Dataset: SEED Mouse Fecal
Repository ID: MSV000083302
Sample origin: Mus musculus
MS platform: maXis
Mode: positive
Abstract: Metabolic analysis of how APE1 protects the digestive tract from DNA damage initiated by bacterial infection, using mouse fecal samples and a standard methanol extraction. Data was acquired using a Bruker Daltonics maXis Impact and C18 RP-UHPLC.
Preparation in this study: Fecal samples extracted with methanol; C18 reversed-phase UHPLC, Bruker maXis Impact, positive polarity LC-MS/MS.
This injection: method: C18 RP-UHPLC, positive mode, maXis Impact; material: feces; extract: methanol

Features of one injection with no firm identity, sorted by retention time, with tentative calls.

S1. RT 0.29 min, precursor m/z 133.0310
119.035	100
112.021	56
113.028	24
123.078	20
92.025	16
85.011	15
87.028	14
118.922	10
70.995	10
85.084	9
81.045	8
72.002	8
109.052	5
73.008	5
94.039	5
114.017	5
Ion formula probably C5H9O2S+. This ion alone may not settle the call. Some main peaks are unassigned, so the spectrum may be mixed.

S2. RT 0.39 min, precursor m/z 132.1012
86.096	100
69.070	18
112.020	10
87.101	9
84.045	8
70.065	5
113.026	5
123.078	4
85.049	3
Tentatively Leucine, CC(C)CC(N)C(=O)O or a related isomer (C6H13NO2, [M+H]+). Likely class: Carboxylic acids and derivatives. (p = 0.62).
Ranked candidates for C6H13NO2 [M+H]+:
  Leucine, CC(C)CC(N)C(=O)O: 62%
  Isoleucine, CCC(C)C(N)C(=O)O: 5%
  other: 33%
Annotated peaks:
  m/z 86.096 C5H12N+ (loss of CH2O2)
  m/z 84.045 C4H6NO+ (loss of C2H8O)
  m/z 70.065 C4H8N+ (loss of C2H6O2)
  m/z 69.070 C5H9+ (loss of CH5NO2)

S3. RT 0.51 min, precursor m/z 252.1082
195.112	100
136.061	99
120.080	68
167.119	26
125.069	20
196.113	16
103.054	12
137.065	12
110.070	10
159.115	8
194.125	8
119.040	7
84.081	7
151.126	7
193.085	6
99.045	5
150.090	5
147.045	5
Tentatively Deoxyadenosine, Nc1ncnc2c1ncn2C1CC(O)C(CO)O1 or a related isomer (C10H13N5O3, [M+H]+). (p = 0.63).
Ranked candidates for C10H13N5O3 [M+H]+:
  Deoxyadenosine, Nc1ncnc2c1ncn2C1CC(O)C(CO)O1: 39%
  5'-deoxyadenosine, CC1OC(n2cnc3c(N)ncnc32)C(O)C1O: 6%
  cordycepin, Nc1ncnc2c1ncn2C1OC(CO)CC1O: 5%
  other: 50%
Annotated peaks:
  m/z 136.061 C5H6N5+
  m/z 125.069 C6H9N2O+
  m/z 120.080 C8H10N+
  m/z 110.070 C5H8N3+
  m/z 84.081 C5H10N+

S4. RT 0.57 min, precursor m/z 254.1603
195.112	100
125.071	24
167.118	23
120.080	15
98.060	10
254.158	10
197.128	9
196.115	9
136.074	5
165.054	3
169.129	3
Tentatively Verpacamide A, NC(N)=NCCCC1NC(=O)C2CCCN2C1=O or a related isomer (C11H19N5O2, [M+H]+). Likely class: Carboxylic acids and derivatives. (p = 0.69).
Ranked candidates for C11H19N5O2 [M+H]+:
  Verpacamide A, NC(N)=NCCCC1NC(=O)C2CCCN2C1=O: 69%
  other: 31%
Annotated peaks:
  m/z 254.158 precursor
  m/z 197.128 C10H17N2O2+ (loss of CH3N3)
  m/z 195.112 C10H15N2O2+ (loss of CH5N3)
  m/z 167.118 C9H15N2O+ (loss of C2H5N3O)
  m/z 136.074 C8H10NO+
  m/z 125.071 C6H9N2O+
  m/z 120.080 C8H10N+
  m/z 98.060 C5H8NO+

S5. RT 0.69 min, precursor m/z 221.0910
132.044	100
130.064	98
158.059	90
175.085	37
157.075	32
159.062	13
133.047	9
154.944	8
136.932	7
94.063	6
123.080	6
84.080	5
Tentatively Oxindolylalanine, NC(CC1C(=O)Nc2ccccc21)C(=O)O (C11H12N2O3, [M+H]+). (p = 0.56).
Ranked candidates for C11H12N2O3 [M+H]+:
  Oxindolylalanine, NC(CC1C(=O)Nc2ccccc21)C(=O)O: 56%
  O=C(O)C1CC2c3ccccc3NOC2N1: 6%
  O=C(O)C1CC2(O)c3ccccc3NC2N1: 5%
  other: 33%
Annotated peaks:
  m/z 175.085 C10H11N2O+ (loss of CH2O2)
  m/z 158.059 C10H8NO+ (loss of CH5NO2)
  m/z 157.075 C10H9N2+ (loss of CH2O2 + H2O)
  m/z 132.044 C8H6NO+ (loss of C3H7NO2)
  m/z 130.064 C9H8N+ (loss of C2H5NO3)
  m/z 123.080 C8H11O+ (loss of C3H2N2O2)
  m/z 94.063 C6H8N+
  m/z 84.080 C5H10N+

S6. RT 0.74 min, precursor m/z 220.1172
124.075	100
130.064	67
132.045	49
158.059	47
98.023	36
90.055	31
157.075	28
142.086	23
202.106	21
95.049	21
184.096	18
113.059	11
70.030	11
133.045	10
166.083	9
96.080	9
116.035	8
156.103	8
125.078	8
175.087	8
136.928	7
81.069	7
[M+H]+ of C9H17NO5, probably pantothenic acid, CC(C)(CO)C(O)C(=O)NCCC(=O)O. Likely class: Organooxygen compounds. (p = 0.81).
Ranked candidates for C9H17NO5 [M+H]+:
  pantothenic acid, CC(C)(CO)C(O)C(=O)NCCC(=O)O: 81%
  3-[(3,5-dihydroxy-3-methylpentanoyl)amino]propanoic acid, CC(O)(CCO)CC(=O)NCCC(=O)O: 3%
  other: 16%
Annotated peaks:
  m/z 202.106 C9H16NO4+ (loss of H2O)
  m/z 184.096 C9H14NO3+ (loss of 2 H2O)
  m/z 156.103 C8H14NO2+ (loss of CH2O2 + H2O)
  m/z 142.086 C7H12NO2+ (loss of C2H6O3)
  m/z 132.045 C8H6NO+ (loss of CH12O4)
  m/z 130.064 C9H8N+ (loss of H10O5)
  m/z 124.075 C7H10NO+ (loss of C2H8O4)
  m/z 113.059 C6H9O2+
  m/z 98.023 C4H4NO2+
  m/z 96.080 C6H10N+
  m/z 95.049 C6H7O+
  m/z 90.055 C3H8NO2+
  m/z 81.069 C6H9+

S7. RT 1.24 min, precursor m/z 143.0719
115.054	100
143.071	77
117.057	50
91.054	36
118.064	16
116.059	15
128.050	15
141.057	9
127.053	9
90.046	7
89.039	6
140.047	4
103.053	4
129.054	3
By mass alone: 128.050 C9H6N+, 91.054 C7H7+, 89.039 C7H5+. Formula: undetermined. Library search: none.

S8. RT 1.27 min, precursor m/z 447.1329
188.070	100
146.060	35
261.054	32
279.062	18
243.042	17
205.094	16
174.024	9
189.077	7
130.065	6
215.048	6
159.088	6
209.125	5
Formula candidates: C20H23N4O6S+ 0.27. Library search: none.

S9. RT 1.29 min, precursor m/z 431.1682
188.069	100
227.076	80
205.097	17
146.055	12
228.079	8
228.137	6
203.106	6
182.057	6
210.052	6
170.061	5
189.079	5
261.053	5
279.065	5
Ion formula probably C22H24N4NaO4+. (p = 0.76).
Annotated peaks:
  m/z 279.065 C17H11O4+
  m/z 203.106 C13H15O2+
  m/z 188.069 C11H10NO2+
  m/z 170.061 C11H8NO+
  m/z 146.055 C4H8N3O3+

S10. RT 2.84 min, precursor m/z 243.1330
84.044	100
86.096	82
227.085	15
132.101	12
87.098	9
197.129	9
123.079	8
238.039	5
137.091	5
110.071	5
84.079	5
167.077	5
Formula candidates: C11H19N2O4+ 0.88. Top candidate: [M+H]+ of C11H18N2O4. Assuming C11H19N2O4+: fragment formulas: 197.129 C10H17N2O2+, 137.091 C4H13N2O3+, 132.101 C6H14NO2+, 123.079 C8H11O+, 86.096 C5H12N+, 84.079 C5H10N+, 84.044 C4H6NO+. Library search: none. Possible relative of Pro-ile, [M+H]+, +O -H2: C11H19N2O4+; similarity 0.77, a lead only.

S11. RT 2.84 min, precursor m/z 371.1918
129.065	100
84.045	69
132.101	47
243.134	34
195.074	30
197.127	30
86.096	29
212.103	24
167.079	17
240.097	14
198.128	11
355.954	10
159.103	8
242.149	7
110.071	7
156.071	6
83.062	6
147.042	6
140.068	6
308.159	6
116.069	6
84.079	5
Likely formula C16H26N4O6 ([M+H]+, ion C16H27N4O6+). (p = 0.80).
Ranked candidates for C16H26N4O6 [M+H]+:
  CC(C)CC(NC(=O)C(CCC(N)=O)NC(=O)C1CCC(=O)N1)C(=O)O (in silico): 9%
  CCC(C)C(NC(=O)C(CCC(N)=O)NC(=O)C1CCC(=O)N1)C(=O)O (in silico): 3%
  other: 88%
Annotated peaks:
  m/z 308.159 C15H22N3O4+ (loss of CH5NO2)
  m/z 243.134 C11H19N2O4+
  m/z 242.149 C11H20N3O3+
  m/z 240.097 C10H14N3O4+
  m/z 212.103 C9H14N3O3+
  m/z 197.127 C10H17N2O2+
  m/z 195.074 C9H11N2O3+
  m/z 167.079 C8H11N2O2+
  m/z 147.042 C9H7O2+
  m/z 132.101 C6H14NO2+
  m/z 129.065 C5H9N2O2+
  m/z 116.069 C5H10NO2+
  m/z 110.071 C5H8N3+
  m/z 86.096 C5H12N+
  m/z 84.079 C5H10N+
  m/z 84.045 C4H6NO+

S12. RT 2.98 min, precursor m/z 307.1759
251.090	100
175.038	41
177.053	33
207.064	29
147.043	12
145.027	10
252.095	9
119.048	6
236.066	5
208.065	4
Ion formula probably C15H23N4O3+. This spectrum alone may not be enough to confirm it. (p = 0.64).
Annotated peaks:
  m/z 177.053 C10H9O3+
  m/z 175.038 C10H7O3+
  m/z 147.043 C9H7O2+
  m/z 145.027 C9H5O2+
  m/z 119.048 C8H7O+

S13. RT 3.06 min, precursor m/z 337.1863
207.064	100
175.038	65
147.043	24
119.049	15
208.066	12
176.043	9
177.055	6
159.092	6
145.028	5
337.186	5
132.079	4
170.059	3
Tentatively Sinapoylagmatine, COc1cc(C=CC(=O)NCCCCN=C(N)N)cc(OC)c1O (C16H24N4O4, [M+H]+). Likely class: Cinnamic acids and derivatives. (p = 0.65).
Ranked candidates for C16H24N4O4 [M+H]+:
  Sinapoylagmatine, COc1cc(C=CC(=O)NCCCCN=C(N)N)cc(OC)c1O: 65%
  other: 35%
Annotated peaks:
  m/z 337.186 precursor
  m/z 207.064 C11H11O4+
  m/z 177.055 C10H9O3+
  m/z 175.038 C10H7O3+
  m/z 159.092 C10H11N2+
  m/z 147.043 C9H7O2+
  m/z 145.028 C9H5O2+
  m/z 119.049 C8H7O+

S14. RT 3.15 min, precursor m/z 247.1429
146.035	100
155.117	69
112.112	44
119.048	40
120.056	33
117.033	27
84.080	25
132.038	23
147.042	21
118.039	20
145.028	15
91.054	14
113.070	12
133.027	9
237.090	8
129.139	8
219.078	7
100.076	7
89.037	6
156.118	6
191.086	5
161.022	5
Formula candidates: C14H19N2O2+ 0.70. Assuming C14H19N2O2+: peaks explained: 155.117 C8H15N2O+, 147.042 C9H7O2+, 145.028 C9H5O2+, 133.027 C8H5O2+, 119.048 C8H7O+, 117.033 C8H5O+, 113.070 C5H9N2O+, 112.112 C7H14N+, 100.076 C5H10NO+, 91.054 C7H7+, 89.037 C7H5+, 84.080 C5H10N+. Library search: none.

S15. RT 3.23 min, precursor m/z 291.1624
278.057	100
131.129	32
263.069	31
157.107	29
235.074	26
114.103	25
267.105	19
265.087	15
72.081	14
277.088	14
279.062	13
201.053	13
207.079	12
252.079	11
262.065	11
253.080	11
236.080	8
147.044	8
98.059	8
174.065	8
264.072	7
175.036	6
By mass alone: 131.129 C5H15N4+, 72.081 C4H10N+. Formula: undetermined. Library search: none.

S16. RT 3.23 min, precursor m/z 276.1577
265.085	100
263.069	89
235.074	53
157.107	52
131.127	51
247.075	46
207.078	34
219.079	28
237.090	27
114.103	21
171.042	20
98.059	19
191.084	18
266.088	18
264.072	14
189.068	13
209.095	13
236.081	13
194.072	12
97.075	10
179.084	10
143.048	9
Neutral losses: C6H10O5 to 114.103. By mass alone: 131.127 C5H15N4+. Formula: undetermined. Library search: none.

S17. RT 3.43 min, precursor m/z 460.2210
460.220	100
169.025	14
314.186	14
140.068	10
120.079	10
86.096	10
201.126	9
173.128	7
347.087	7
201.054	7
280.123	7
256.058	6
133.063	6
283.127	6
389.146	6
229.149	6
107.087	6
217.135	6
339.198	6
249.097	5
[M+Na]+ of C25H31N3O4, probably Dicoumaroyl Spermidine, O=C(C=Cc1ccc(O)cc1)NCCCCNCCCNC(=O)C=Cc1ccc(O)cc1. This ion alone may not settle the call. (p = 0.73).
Annotated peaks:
  m/z 460.220 precursor
  m/z 389.146 C21H22N2NaO4+ (loss of C4H9N)
  m/z 283.127 C16H20NaO3+
  m/z 249.097 C14H14N2NaO+
  m/z 229.149 C9H22N2NaO3+
  m/z 217.135 C13H17N2O+
  m/z 201.054 C12H9O3+
  m/z 140.068 C5H11NNaO2+
  m/z 86.096 C5H12N+

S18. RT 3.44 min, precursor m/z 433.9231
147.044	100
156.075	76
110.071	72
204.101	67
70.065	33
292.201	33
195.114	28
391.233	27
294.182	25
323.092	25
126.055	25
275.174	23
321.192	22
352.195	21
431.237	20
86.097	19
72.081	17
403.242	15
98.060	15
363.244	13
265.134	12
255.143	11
By mass alone: 86.097 C5H12N+, 72.081 C4H10N+, 70.065 C4H8N+. Formula: undetermined. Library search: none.

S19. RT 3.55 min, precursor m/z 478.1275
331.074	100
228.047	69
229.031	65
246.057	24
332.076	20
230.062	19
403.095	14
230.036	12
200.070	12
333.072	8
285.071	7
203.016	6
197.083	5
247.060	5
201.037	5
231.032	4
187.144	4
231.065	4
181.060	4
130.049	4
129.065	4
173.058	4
Tentatively CC1=C(SCC(NC(=O)CCC(N)C(=O)O)C(=O)NCC(=O)O)C(=O)c2ccccc2C1=O or a related isomer (C21H23N3O8S, [M+H]+). Likely class: Carboxylic acids and derivatives. (p = 0.52).
Ranked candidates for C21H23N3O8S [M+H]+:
  CC1=C(SCC(NC(=O)CCC(N)C(=O)O)C(=O)NCC(=O)O)C(=O)c2ccccc2C1=O: 41%
  CC1=C(SCC(NC(=O)C(N)CCC(=O)O)C(=O)NCC(=O)O)C(=O)c2ccccc2C1=O: 14%
  NC(CCC(=O)NC(CSCC1=CC(=O)c2ccccc2C1=O)C(=O)NCC(=O)O)C(=O)O (in silico): 3%
  other: 42%
Annotated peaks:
  m/z 403.095 C19H19N2O6S+ (loss of C2H5NO2)
  m/z 331.074 C16H15N2O4S+
  m/z 231.032 C9H11O5S+
  m/z 197.083 C7H17O4S+
  m/z 181.060 C8H9N2O3+
  m/z 130.049 C5H8NO3+

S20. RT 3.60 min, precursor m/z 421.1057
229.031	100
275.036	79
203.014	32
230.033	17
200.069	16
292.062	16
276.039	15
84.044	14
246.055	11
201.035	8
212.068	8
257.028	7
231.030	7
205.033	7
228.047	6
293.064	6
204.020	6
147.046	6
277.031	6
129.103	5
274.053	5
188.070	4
Likely formula C19H20N2O7S ([M+H]+, ion C19H21N2O7S+). Likely class: Carboxylic acids and derivatives. (p = 0.83).
Ranked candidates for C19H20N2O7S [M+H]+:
  CC1=C(SCC(NC(=O)CCC(N)C(=O)O)C(=O)O)C(=O)c2ccccc2C1=O (in silico): 15%
  NC(CCC(=O)SCC(N=Cc1cc(O)c2ccccc2c1O)C(=O)O)C(=O)O (in silico): 3%
  NC(CCC(=O)NC(CSCC1=CC(=O)c2ccccc2C1=O)C(=O)O)C(=O)O (in silico): 3%
  other: 79%
Annotated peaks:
  m/z 292.062 C14H14NO4S+
  m/z 275.036 C14H11O4S+
  m/z 274.053 C14H12NO3S+
  m/z 228.047 C13H10NOS+
  m/z 212.068 C13H10NO2+
  m/z 205.033 C7H9O7+
  m/z 203.014 C11H7O2S+
  m/z 201.035 C12H9OS+
  m/z 200.069 C12H10NO2+
  m/z 188.070 C11H10NO2+
  m/z 147.046 C6H11O2S+
  m/z 84.044 C4H6NO+

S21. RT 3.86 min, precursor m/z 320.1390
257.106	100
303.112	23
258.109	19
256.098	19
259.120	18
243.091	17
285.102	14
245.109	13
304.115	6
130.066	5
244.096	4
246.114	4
Likely formula C19H17N3O2 ([M+H]+, ion C19H18N3O2+). Likely class: Indoles and derivatives. (p = 0.85).
Ranked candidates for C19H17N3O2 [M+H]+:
  2-amino-3-[2-(1H-indol-3-yl)-1H-indol-3-yl]propanoic acid, NC(Cc1c(-c2c[nH]c3ccccc23)[nH]c2ccccc12)C(=O)O: 18%
  other: 82%
Annotated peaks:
  m/z 303.112 C19H15N2O2+ (loss of NH3)
  m/z 285.102 C19H13N2O+ (loss of H2O + NH3)
  m/z 259.120 C18H15N2+ (loss of CH3NO2)
  m/z 257.106 C18H13N2+ (loss of CH5NO2)
  m/z 243.091 C17H11N2+ (loss of C2H7NO2)
  m/z 130.066 C9H8N+

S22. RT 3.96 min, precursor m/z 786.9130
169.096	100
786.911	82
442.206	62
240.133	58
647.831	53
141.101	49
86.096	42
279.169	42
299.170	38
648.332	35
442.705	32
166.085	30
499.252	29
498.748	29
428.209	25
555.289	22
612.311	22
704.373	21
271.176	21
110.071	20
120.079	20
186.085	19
By mass alone: 86.096 C5H12N+. Formula: undetermined. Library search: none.
